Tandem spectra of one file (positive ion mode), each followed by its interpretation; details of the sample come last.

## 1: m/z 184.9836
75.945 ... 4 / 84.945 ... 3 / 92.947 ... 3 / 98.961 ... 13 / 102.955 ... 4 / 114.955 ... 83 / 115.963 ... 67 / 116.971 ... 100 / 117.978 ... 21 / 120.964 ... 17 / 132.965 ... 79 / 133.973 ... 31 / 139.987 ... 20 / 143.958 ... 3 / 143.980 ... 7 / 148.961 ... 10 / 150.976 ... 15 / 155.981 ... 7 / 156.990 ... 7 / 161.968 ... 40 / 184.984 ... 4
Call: Likely inorganic or metal-containing ion. Confidence 0.80. It comes off at 8.6 min.

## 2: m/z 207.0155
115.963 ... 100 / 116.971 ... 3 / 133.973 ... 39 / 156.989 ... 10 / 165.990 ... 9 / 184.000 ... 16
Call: Likely inorganic or metal-containing ion. This scan alone may not settle the call. Confidence 0.78. It comes off at 8.7 min.

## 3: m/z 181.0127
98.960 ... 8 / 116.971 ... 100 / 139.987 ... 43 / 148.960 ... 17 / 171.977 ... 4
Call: Likely inorganic or metal-containing ion. Confidence 0.80. It comes off at 8.7 min.

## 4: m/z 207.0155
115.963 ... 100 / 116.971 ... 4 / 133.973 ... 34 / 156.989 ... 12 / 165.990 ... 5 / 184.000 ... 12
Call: Likely inorganic or metal-containing ion. This scan alone may not settle the call. Confidence 0.78. It comes off at 8.8 min.

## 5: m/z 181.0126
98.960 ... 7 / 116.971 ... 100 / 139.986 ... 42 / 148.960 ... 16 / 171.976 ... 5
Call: Likely inorganic or metal-containing ion. Confidence 0.80. It comes off at 8.8 min.

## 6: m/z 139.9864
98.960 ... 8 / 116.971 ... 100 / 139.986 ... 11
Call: Likely inorganic or metal-containing ion. This scan alone may not settle the call. Confidence 0.78. It comes off at 8.8 min.

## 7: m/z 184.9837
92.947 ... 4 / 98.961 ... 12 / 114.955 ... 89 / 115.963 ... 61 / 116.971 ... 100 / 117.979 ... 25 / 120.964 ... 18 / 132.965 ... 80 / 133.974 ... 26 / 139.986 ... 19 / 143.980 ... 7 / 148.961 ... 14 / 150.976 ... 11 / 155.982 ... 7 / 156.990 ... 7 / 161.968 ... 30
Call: Likely inorganic or metal-containing ion. Confidence 0.80. It comes off at 8.8 min.

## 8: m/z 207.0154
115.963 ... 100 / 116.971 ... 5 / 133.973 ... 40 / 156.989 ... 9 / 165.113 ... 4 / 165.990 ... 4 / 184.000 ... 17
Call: Likely inorganic or metal-containing ion. This scan alone may not settle the call. Confidence 0.78. It comes off at 8.9 min.

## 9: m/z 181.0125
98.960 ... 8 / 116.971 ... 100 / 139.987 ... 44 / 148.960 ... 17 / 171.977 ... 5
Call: Likely inorganic or metal-containing ion. Confidence 0.80. It comes off at 8.9 min.

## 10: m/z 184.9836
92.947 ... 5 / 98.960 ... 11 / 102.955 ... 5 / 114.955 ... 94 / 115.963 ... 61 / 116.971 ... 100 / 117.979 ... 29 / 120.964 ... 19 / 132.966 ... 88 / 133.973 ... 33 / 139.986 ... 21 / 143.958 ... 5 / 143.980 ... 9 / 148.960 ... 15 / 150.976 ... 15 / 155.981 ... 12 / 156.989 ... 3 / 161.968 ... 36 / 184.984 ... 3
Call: Likely inorganic or metal-containing ion. Confidence 0.80. It comes off at 8.9 min.

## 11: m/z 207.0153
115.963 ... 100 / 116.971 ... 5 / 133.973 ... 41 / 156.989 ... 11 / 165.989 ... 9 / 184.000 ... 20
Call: Likely inorganic or metal-containing ion. This scan alone may not settle the call. Confidence 0.66. It comes off at 8.9 min.

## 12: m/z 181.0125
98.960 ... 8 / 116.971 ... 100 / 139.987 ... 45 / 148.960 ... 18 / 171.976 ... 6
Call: Likely inorganic or metal-containing ion. Confidence 0.80. It comes off at 9.0 min.

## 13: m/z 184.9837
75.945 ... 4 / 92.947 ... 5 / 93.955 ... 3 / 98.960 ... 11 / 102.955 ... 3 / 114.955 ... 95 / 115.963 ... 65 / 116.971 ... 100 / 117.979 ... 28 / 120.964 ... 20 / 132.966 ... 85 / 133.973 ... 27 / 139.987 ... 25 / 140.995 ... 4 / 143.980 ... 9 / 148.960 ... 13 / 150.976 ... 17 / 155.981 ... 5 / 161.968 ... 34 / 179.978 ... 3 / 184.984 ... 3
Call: Likely inorganic or metal-containing ion. Confidence 0.80. It comes off at 9.0 min.

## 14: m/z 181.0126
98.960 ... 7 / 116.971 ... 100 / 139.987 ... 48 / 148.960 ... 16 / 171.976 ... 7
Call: Likely inorganic or metal-containing ion. Confidence 0.80. It comes off at 9.0 min.

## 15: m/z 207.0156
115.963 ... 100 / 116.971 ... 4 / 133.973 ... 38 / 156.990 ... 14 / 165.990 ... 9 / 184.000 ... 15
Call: Likely inorganic or metal-containing ion. This scan alone may not settle the call. Confidence 0.78. It comes off at 9.1 min.

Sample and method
Species: Homo sapiens
Acquired on: Q Exactive
Preparation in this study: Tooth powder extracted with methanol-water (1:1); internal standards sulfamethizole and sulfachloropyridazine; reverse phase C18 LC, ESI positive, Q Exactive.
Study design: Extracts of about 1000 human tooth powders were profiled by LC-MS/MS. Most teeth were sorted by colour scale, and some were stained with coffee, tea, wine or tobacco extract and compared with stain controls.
Clinical group: no disease reported
Material: tooth powder
Method: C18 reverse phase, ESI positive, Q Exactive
Extract: methanol-water (1:1)
Data set: phase2 1000 teeth
Tags: Teeth, Stains
MassIVE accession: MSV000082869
